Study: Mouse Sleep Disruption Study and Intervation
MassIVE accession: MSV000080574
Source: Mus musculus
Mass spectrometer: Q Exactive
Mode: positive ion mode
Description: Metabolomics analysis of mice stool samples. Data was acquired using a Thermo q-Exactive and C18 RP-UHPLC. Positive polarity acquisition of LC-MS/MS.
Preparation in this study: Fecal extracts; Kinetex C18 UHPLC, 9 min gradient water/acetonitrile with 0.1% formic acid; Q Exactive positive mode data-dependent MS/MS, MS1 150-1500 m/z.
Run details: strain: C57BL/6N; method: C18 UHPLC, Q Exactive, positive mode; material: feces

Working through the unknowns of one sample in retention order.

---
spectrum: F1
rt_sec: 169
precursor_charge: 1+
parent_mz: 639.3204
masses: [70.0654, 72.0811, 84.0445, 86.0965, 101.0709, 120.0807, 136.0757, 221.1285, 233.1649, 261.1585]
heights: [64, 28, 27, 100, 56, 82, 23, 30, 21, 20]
ion: ["C4H8N+", "C4H10N+", "C4H6NO+", "C5H12N+", "C4H9N2O+", null, "C8H10NO+", "C12H17N2O2+", "C14H21N2O+", "C15H21N2O2+"]
Likely formula C30H46N4O11 ([M+H]+, ion C30H47N4O11+). A better scan would help confirm this.
Chance of each structure for C30H46N4O11 [M+H]+: CC(C)CC(NC(=O)C(NCC(=O)C(O)C(O)C(O)CO)C(C)O)C(=O)NC(Cc1ccccc1)C(=O)N1CCCC1C(=O)O (in silico): 9% | CCC(C)C(NC(=O)C(NCC(=O)C(O)C(O)C(O)CO)C(C)O)C(=O)NC(Cc1ccccc1)C(=O)N1CCCC1C(=O)O (in silico): 8% | none of these: 83%

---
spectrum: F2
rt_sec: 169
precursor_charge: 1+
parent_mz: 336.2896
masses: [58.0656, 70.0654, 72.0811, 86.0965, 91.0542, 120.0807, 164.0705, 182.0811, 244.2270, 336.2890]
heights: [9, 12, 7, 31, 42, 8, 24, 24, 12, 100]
ion: ["C3H8N+", "C4H8N+", "C4H10N+", "C5H12N+", "C7H7+", null, null, null, "C14H30NO2+", "C21H38NO2+ (precursor)"]
Likely formula C21H38NO2 ([M]+, ion C21H38NO2+).
Chance of each structure for C21H38NO2 [M]+: C[N+](C)(CCCCCCCCCCC(O)CO)Cc1ccccc1 (in silico): 20% | none of these: 80%

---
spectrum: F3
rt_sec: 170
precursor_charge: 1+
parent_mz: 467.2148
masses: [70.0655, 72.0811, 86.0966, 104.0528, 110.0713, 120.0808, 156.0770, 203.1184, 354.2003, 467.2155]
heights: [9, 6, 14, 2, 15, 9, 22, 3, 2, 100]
ion: ["C4H8N+", "C4H10N+", "C5H12N+", null, null, null, null, "C12H15N2O+", null, "C24H32N2NaO6+ (precursor)"]
Ion formula C24H32N2NaO6+; adduct and structure open. Likely class: Phenols. Another ion of the same compound would help confirm this.

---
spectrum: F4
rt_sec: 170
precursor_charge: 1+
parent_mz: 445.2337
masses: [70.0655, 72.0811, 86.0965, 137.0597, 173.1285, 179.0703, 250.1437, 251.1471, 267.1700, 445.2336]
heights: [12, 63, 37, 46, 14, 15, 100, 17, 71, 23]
ion: ["C4H8N+", "C4H10N+", "C5H12N+", "C8H9O2+", "C8H17N2O2+", "C10H11O3+", "C14H20NO3+", null, "C14H23N2O3+", "C24H33N2O6+ (precursor)"]
Tentatively JBIR-94, COc1cc(CCC(=O)NCCCCNC(=O)CCc2ccc(O)c(OC)c2)ccc1O (C24H32N2O6, [M+H]+). Likely class: Phenols.
Chance of each structure for C24H32N2O6 [M+H]+: JBIR-94, COc1cc(CCC(=O)NCCCCNC(=O)CCc2ccc(O)c(OC)c2)ccc1O: 62% | COc1ccc(CCC(=O)NCCCCNC(=O)CCc2ccc(OC)c(O)c2)cc1O (in silico): 3% | none of these: 35%

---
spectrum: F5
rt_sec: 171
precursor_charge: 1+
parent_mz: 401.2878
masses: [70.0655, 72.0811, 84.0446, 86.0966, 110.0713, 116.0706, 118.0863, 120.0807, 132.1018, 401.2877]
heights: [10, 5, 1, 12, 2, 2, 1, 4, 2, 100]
By mass alone: 118.0863 C5H12NO2+, 116.0706 C5H10NO2+, 86.0966 C5H12N+, 84.0446 C4H6NO+, 72.0811 C4H10N+, 70.0655 C4H8N+. Possible markers: 86.0966 (leucine or isoleucine immonium), 70.0655 (proline immonium). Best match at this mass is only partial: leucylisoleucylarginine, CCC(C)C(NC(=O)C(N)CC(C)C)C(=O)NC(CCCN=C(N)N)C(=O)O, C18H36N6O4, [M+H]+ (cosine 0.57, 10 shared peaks).

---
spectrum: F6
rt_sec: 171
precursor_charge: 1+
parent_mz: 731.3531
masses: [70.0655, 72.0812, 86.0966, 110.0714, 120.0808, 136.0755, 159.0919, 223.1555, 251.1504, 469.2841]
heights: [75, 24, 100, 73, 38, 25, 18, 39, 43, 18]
ion: ["C4H8N+", "C4H10N+", "C5H12N+", "C5H8N3+", null, "C8H10NO+", "C10H11N2+", "C11H19N4O+", "C12H19N4O2+", null]
Tentative composition C34H51N8O8S+.

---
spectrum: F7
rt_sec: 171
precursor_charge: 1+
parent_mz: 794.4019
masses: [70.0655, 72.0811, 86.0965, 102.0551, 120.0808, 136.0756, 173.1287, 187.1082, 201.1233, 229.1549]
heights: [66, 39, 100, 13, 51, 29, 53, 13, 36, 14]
By mass alone: 102.0551 C4H8NO2+, 86.0965 C5H12N+, 72.0811 C4H10N+, 70.0655 C4H8N+. Possible markers: 86.0965 (leucine or isoleucine immonium), 70.0655 (proline immonium).

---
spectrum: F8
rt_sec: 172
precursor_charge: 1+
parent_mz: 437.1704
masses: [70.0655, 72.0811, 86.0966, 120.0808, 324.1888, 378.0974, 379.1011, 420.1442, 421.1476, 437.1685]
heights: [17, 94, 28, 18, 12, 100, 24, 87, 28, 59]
ion: ["C4H8N+", "C4H10N+", "C5H12N+", null, null, "C21H16NO6+", null, "C24H22NO6+", null, "C24H25N2O6+ (precursor)"]
Tentative composition C24H25N2O6+.
